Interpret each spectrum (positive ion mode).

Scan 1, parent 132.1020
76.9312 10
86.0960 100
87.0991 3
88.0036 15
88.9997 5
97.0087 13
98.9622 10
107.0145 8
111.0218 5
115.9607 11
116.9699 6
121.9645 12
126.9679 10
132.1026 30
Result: Tentatively Leucine, CC(C)CC(N)C(=O)O or a related isomer (C6H13NO2, [M+H]+). Class: Carboxylic acids and derivatives. It comes off at 596 s.
Peak assignments: 132.1026 C6H14NO2+ (precursor) | 86.0960 C5H12N+ (CH2O2 lost)
Structure candidates for C6H13NO2 [M+H]+, most likely first: Leucine, CC(C)CC(N)C(=O)O 0.66 | Isoleucine, CCC(C)C(N)C(=O)O 0.06 | something else 0.28

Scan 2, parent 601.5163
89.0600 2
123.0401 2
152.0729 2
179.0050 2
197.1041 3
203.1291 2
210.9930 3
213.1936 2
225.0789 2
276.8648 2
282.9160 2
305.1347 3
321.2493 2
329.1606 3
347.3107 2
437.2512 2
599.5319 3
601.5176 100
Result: Ion formula probably C37H70NaO4+. This ion alone may not settle the call. It comes off at 596 s.

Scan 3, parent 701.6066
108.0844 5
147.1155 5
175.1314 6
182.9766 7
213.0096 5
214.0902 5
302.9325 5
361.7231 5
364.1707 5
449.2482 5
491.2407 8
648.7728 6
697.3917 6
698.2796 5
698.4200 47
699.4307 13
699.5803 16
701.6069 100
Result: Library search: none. No formula scored well. It comes off at 597 s.

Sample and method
Organism or sample type: Homo sapiens
Instrument: maXis
Material: stool
Extract: ethanol extraction
Recent antibiotic use: <1 month
Data set: CMI - UVA Fecal Metabolomics 10.11.2018
Tags: CMI, GNPS, Fecal, Metabolomics
Accession: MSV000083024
